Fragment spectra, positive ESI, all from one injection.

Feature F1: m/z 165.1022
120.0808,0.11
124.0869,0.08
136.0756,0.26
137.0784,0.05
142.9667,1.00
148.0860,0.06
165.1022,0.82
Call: Tentative composition C9H13N2O+. Observed at 2.9 min.

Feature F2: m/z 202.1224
71.8939,0.02
119.0854,0.03 [C9H11+ loss of C4H5NO]
159.1178,0.03
174.0915,0.25 [C11H12NO+ loss of C2H4]
202.1225,1.00 [C13H16NO+ precursor]
Call: Likely formula C13H15NO ([M+H]+, ion C13H16NO+). Confidence 0.88. Observed at 3.0 min.

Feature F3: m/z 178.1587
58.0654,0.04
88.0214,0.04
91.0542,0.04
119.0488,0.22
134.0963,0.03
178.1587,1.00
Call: Tentative composition C12H20N+. Observed at 3.0 min.

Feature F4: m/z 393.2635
64.8952,0.05
64.9772,0.05
105.0694,0.05 [C8H9+]
107.0857,0.11 [C8H11+]
109.1010,0.07 [C8H13+]
119.0854,0.07 [C9H11+]
121.1012,0.06 [C9H13+]
133.1012,0.07 [C10H13+]
231.9736,0.06
285.2219,0.07 [C20H29O+ loss of C3H8O4]
295.2048,0.07 [C21H27O+ loss of C2H10O4]
321.2203,0.10 [C23H29O+ loss of H8O4]
375.2543,0.08
393.2636,1.00 [C23H37O5+ precursor]
Call: Tentative composition C23H37O5+. Confidence 0.82. Observed at 3.1 min.
Candidates for C23H36O5 [M+H]+, with the chance of each: CC1=C2C(C)C(=O)C3(C)C(O)CC4OCC4(C)C3C(C)C(O)(CC1O)C2(C)C, p=0.19 | CC1=C2C(O)C(=O)C3(C)C(C)CC4OCC4(C)C3C(C)C(O)(CC1O)C2(C)C, p=0.10 | CC1=C2C(O)C(=O)C3(C)C(O)CC4OCC4(C)C3C(C)C(O)(CC1C)C2(C)C, p=0.05 | not listed, p=0.66

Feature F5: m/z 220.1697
90.9762,0.01
121.0647,0.02 [C8H9O+ loss of C6H13N]
176.1432,0.12 [C12H18N+ loss of C2H4O]
177.1474,0.02
220.1695,1.00 [C14H22NO+ precursor]
Call: Tentative composition C14H22NO+. Confidence 0.50. Observed at 3.1 min.

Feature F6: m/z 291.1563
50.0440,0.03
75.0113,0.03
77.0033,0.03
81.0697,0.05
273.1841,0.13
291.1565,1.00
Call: Tentative composition C15H24NaO4+. This scan alone may not settle the call. Observed at 3.2 min.

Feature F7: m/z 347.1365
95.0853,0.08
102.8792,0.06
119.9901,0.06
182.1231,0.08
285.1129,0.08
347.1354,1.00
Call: The ion is C19H20N2NaO3+. Another ion of the same compound would help confirm this. Observed at 3.3 min.

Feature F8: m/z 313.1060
211.0748,0.09 [C14H11O2+ loss of C4H6O3]
213.1380,0.07
225.0908,0.45 [C15H13O2+ loss of C3H4O3]
239.1050,0.07
249.0900,0.11 [C17H13O2+ loss of CH2O2 + H2O]
253.0853,1.00 [C16H13O3+ loss of C2H4O2]
254.0889,0.09
267.1007,0.29 [C17H15O3+ loss of CH2O2]
277.0853,0.11 [C18H13O3+ loss of 2 H2O]
295.0955,0.97 [C18H15O4+ loss of H2O]
295.2053,0.04
296.0985,0.12
313.1060,0.95 [C18H17O5+ precursor]
Call: Likely formula C18H16O5 ([M+H]+, ion C18H17O5+). Confidence 0.89. Observed at 3.4 min.

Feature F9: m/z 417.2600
50.0705,0.03
142.0255,0.05 [C6H6O4+•]
249.7195,0.04
256.9962,0.04
399.2498,0.15 [C23H36NaO4+ loss of H2O]
417.2617,1.00 [C23H38NaO5+ precursor]
Call: Tentative composition C23H38NaO5+. Confidence 0.88. Observed at 3.5 min.
Candidates for C23H38O5 [M+Na]+, with the chance of each: CCCC(C)(C)CCC(O)C=CC1C(O)CC(=O)C1CC=CCCCC(=O)O, p=0.12 | Butaprost (free acid), CCCC1(C(O)CC=CC2C(O)CC(=O)C2CCCCCCC(=O)O)CCC1, p=0.05 | not listed, p=0.83

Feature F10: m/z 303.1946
81.0703,0.07 [C6H9+]
107.0851,0.10 [C8H11+ loss of C11H16O3]
133.1013,0.08 [C10H13+ loss of C9H14O3]
145.1011,0.11 [C11H13+ loss of C8H14O3]
147.1160,0.14 [C11H15+ loss of C8H12O3]
159.1167,0.31 [C12H15+ loss of C7H12O3]
169.1004,0.07 [C13H13+ loss of C6H14O3]
171.1176,0.07
180.1019,0.65
185.1321,0.07 [C14H17+ loss of C5H10O3]
197.1306,0.07
199.1463,0.11
223.1479,0.08 [C17H19+ loss of C2H8O3]
225.1631,0.12 [C17H21+ loss of C2H6O3]
243.1727,0.12
257.1904,0.08 [C18H25O+ loss of CH2O2]
285.1843,0.27 [C19H25O2+ loss of H2O]
303.1951,1.00 [C19H27O3+ precursor]
Call: The ion is C19H27O3+. Confidence 0.96. Observed at 3.6 min.
Candidates for C19H26O3 [M+H]+, with the chance of each: CC12CCC(O)CC1=CCC1C2CCC2(C)C(=O)C3OC3C12, p=0.13 | CC12CCC3C(CCC4CC(=O)C5CC43CO5)C1CCC2=O, p=0.12 | CC12CCC3C(CCC4C(=O)C(=O)CCC43C)C1CCC2=O, p=0.11 | CC12C(=O)CCC1C1CCC3CC(=O)CCC3(C)C1CC2=O, p=0.06 | not listed, p=0.58

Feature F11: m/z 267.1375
55.9060,0.04
66.9955,0.04
99.1181,0.05
107.0489,1.00 [C7H7O+ loss of C11H12O]
133.0650,0.34 [C9H9O+ loss of C9H10O]
147.0806,0.23 [C10H11O+ loss of C8H8O]
173.0968,0.06 [C12H13O+ loss of C6H6O]
222.1132,0.19
267.1386,0.29 [C18H19O2+ precursor]
Call: Likely formula C18H18O2 ([M+H]+, ion C18H19O2+). Confidence 0.75. Observed at 3.7 min.
Candidates for C18H18O2 [M+H]+, with the chance of each: 4b,5,6,10b,11,12-hexahydrochrysene-2,8-diol, Oc1ccc2c(c1)CCC1c3ccc(O)cc3CCC21, p=0.08 | Oc1ccc2c(c1)CCC1(C2)Cc2ccc(O)cc2C1, p=0.05 | Oc1ccc2c(c1)CC1(CC2)Cc2ccc(O)cc2C1, p=0.04 | not listed, p=0.83

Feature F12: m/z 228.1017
50.9561,0.05
80.9111,0.05
81.9187,0.05
84.9594,0.05
150.8979,0.07
157.0611,0.07
159.0797,0.05 [C11H11O+ loss of C3H3NO]
165.0683,0.06
182.0961,1.00 [C13H12N+ loss of CH2O2]
197.9736,0.06
228.1016,0.99 [C14H14NO2+ precursor]
Call: The ion is C14H14NO2+. This scan alone may not settle the call. Confidence 0.97. Observed at 3.7 min.

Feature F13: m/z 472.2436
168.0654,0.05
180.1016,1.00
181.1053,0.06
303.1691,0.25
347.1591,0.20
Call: Ranked ion formulas (unconfirmed): C25H34N3O6+ (89% of fragment height). Observed at 3.7 min.

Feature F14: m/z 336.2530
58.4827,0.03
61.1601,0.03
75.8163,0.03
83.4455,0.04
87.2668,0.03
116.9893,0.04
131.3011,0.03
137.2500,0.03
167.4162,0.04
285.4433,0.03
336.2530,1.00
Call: Tentative composition C20H34NO3+. This scan alone may not settle the call. Observed at 4.0 min.

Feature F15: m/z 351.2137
81.0699,0.18 [C6H9+]
95.0853,0.29 [C7H11+]
107.0853,0.20 [C8H11+]
109.1011,0.23 [C8H13+]
119.0857,0.18 [C9H11+]
121.1012,0.25 [C9H13+]
133.1007,0.16 [C10H13+]
135.1166,0.43 [C10H15+]
149.1325,0.33 [C11H17+]
161.1326,0.16 [C12H17+ loss of C6H15NaO5]
175.1482,0.21 [C13H19+ loss of C5H13NaO5]
247.2058,0.18 [C17H27O+ loss of CH5NaO4]
255.2104,0.18
273.2213,0.17
289.2151,0.62
315.2309,0.69
333.2426,0.51
351.2140,1.00 [C18H32NaO5+ precursor]
Call: Tentative composition C18H32NaO5+. This spectrum alone may not be enough to confirm it. Confidence 0.59. Observed at 4.3 min.

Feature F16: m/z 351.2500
81.0700,0.27 [C6H9+]
93.0698,0.24 [C7H9+]
95.0854,0.43 [C7H11+]
109.1010,0.20 [C8H13+]
119.0854,0.19 [C9H11+]
121.1012,0.24 [C9H13+]
133.1009,0.23 [C10H13+]
135.1165,0.59 [C10H15+]
149.1324,0.38 [C11H17+]
229.1948,0.19 [C17H25+ loss of C4H10O4]
247.2054,0.26 [C17H27O+ loss of C4H8O3]
255.2107,0.19 [C19H27+ loss of C2H8O4]
271.2048,0.20 [C19H27O+ loss of C2H8O3]
273.2204,0.39 [C19H29O+ loss of C2H6O3]
289.2148,0.79 [C19H29O2+ loss of C2H6O2]
315.2309,1.00 [C21H31O2+ loss of 2 H2O]
333.2428,0.82 [C21H33O3+ loss of H2O]
351.2549,0.30 [C21H35O4+ precursor]
Call: Tentative composition C21H35O4+. Confidence 0.80. Observed at 4.3 min.

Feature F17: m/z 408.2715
81.0926,0.06
96.0442,0.23 [C5H6NO+]
390.2622,0.09 [C21H37NNaO4+ loss of H2O]
408.2705,1.00 [C21H39NNaO5+ precursor]
Call: Tentative composition C21H39NNaO5+. Confidence 0.61. Observed at 4.3 min.

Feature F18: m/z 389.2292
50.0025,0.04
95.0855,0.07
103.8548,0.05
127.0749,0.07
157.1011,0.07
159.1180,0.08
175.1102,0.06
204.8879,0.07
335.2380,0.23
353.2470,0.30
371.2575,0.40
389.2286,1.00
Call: Tentative composition C21H34NaO5+. This scan alone may not settle the call. Observed at 4.4 min.

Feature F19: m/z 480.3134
75.0265,0.71 [C3H7S+]
95.0859,0.40 [C7H11+]
107.0860,0.15 [C8H11+]
109.1015,0.25 [C8H13+]
131.0857,0.14 [C10H11+]
145.1013,0.34 [C11H13+]
147.1169,0.30 [C11H15+]
157.1012,0.16 [C12H13+]
159.1169,0.14 [C12H15+]
161.1328,0.14 [C12H17+]
171.1174,0.14 [C13H15+]
199.1488,0.14 [C15H19+]
269.1898,0.25 [C19H25O+]
307.2409,0.78
325.2518,0.48 [C23H33O+ loss of C4H13NO3S]
335.2381,0.53
353.2482,0.45 [C24H33O2+ loss of C3H13NO2S]
480.3141,1.00 [C27H46NO4S+ precursor]
Call: Likely formula C27H45NO4S ([M+H]+, ion C27H46NO4S+). Confidence 0.94. Observed at 4.7 min.
Candidates for C27H45NO4S [M+H]+, with the chance of each: CSCCNC(=O)C=CC(C)C1CCC2C3C(O)C(O)C4CC(O)CCC4(C)C3CCC12C (in silico), p=0.11 | CSCCNC(=O)CC=C(C)C1CCC2C3C(O)CC4CC(O)CCC4(C)C3CC(O)C12C (in silico), p=0.04 | not listed, p=0.85

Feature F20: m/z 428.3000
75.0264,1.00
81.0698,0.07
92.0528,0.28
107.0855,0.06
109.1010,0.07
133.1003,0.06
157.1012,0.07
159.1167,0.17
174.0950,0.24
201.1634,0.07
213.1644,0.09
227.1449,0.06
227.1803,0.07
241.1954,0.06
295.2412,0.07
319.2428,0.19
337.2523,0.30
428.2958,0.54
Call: Low-mass fragments fit 159.1167 C12H15+, 157.1012 C12H13+, 109.1010 C8H13+, 107.0855 C8H11+, 81.0698 C6H9+. Observed at 4.7 min.

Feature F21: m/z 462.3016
75.0264,1.00 [C3H7S+]
92.0528,0.23 [C3H10NS+]
199.1472,0.04 [C15H19+]
209.1325,0.13 [C16H17+]
227.1430,0.11 [C16H19O+]
253.1588,0.09 [C18H21O+]
317.2256,0.20 [C24H29+ loss of C3H15NO3S]
335.2368,0.36 [C24H31O+ loss of C3H13NO2S]
353.2459,0.04 [C24H33O2+ loss of C3H11NOS]
426.2826,0.13 [C27H40NOS+ loss of 2 H2O]
444.2924,0.17 [C27H42NO2S+ loss of H2O]
462.3023,0.21 [C27H44NO3S+ precursor]
Call: Tentatively CSCCNC(=O)CCC(C)C1CCC2C3C(=O)CC4CC(O)CCC4(C)C3CC(O)C12C (C27H45NO4S, [M+H-H2O]+). Confidence 0.58. Observed at 4.8 min.
Candidates for C27H45NO4S [M+H-H2O]+, with the chance of each: CSCCNC(=O)CCC(C)C1CCC2C3C(=O)CC4CC(O)CCC4(C)C3CC(O)C12C, p=0.58 | not listed, p=0.42

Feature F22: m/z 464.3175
75.0265,1.00 [C3H7S+]
92.0527,0.23 [C3H10NS+]
159.1169,0.08 [C12H15+]
174.0945,0.14 [C8H16NOS+]
209.1324,0.10 [C16H17+]
213.1643,0.13 [C16H21+]
227.1421,0.06 [C16H19O+]
227.1792,0.09 [C17H23+]
319.2421,0.15 [C24H31+ loss of C3H15NO3S]
337.2520,0.24 [C24H33O+ loss of C3H13NO2S]
428.2977,0.39 [C27H42NOS+ loss of 2 H2O]
446.3058,0.10
Call: Tentatively CSCCNC(=O)CCC(C)C1CCC2C3C(O)CC4CC(O)CCC4(C)C3CC(O)C12C (C27H47NO4S, [M+H-H2O]+). Likely class: Steroids and steroid derivatives. Confidence 0.57. Observed at 5.1 min.
Candidates for C27H47NO4S [M+H-H2O]+, with the chance of each: CSCCNC(=O)CCC(C)C1CCC2C3C(O)CC4CC(O)CCC4(C)C3CC(O)C12C, p=0.57 | CSCCNC(=O)CCC(C)C1CCC2C3C(O)C(O)C4CC(O)CCC4(C)C3CCC12C, p=0.09 | not listed, p=0.34

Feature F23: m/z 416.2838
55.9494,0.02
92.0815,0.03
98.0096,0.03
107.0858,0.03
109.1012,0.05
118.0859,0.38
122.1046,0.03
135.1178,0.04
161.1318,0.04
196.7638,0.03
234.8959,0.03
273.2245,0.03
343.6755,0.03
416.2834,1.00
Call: Low-mass fragments fit 161.1318 C12H17+, 118.0859 C5H12NO2+, 109.1012 C8H13+, 107.0858 C8H11+. Observed at 5.2 min.

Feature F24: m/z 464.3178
75.0264,1.00 [C3H7S+]
92.0529,0.33 [C3H10NS+]
216.1895,0.04
279.2493,0.04
332.0722,0.04
400.3333,0.04
464.3195,0.14 [C27H46NO3S+ precursor]
Call: Likely formula C27H45NO3S ([M+H]+, ion C27H46NO3S+). Likely class: Steroids and steroid derivatives. This scan alone may not settle the call. Confidence 0.88. Observed at 5.5 min.
Candidates for C27H45NO3S [M+H]+, with the chance of each: CSCCNC(=O)CCC(C)C1CCC2C3C(=O)CC4CC(O)CCC4(C)C3CCC12C (in silico), p=0.12 | not listed, p=0.88

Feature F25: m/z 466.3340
63.0289,0.05
66.0797,0.05
75.0264,0.96 [C3H7S+]
92.0528,0.26 [C3H10NS+]
102.9857,0.06
107.0858,0.07 [C8H11+]
108.1061,0.06
159.1167,0.07 [C12H15+]
174.0944,0.07 [C8H16NOS+]
321.2617,0.08 [C21H37S+ loss of C6H11NO3]
339.2666,0.24 [C24H35O+ loss of C3H13NO2S]
430.3127,1.00 [C27H44NOS+ loss of 2 H2O]
448.3241,0.09 [C27H46NO2S+ loss of H2O]
455.3313,0.08
Call: Tentatively CSCCNC(=O)CCC(C)C1CCC2C3CCC4CC(O)CCC4(C)C3CC(O)C12C or a related isomer (C27H47NO3S, [M+H]+). Likely class: Steroids and steroid derivatives. Confidence 0.52. Observed at 5.9 min.
Candidates for C27H47NO3S [M+H]+, with the chance of each: CSCCNC(=O)CCC(C)C1CCC2C3CCC4CC(O)CCC4(C)C3CC(O)C12C, p=0.43 | CSCCNC(=O)CCC(C)C1CCC2C3C(O)CC4CC(O)CCC4(C)C3CCC12C, p=0.19 | not listed, p=0.38

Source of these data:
Sample origin: Rattus norvegicus
Instrument: Q Exactive
Run details: extract: 50% MeOH; material: cecum; setting: site MI; method: C18 reverse phase, positive mode, Q Exactive
Data set: CMI - SEED - Cecum Metabolomics
Tags: rat, cecum, SEED, CMI
Repository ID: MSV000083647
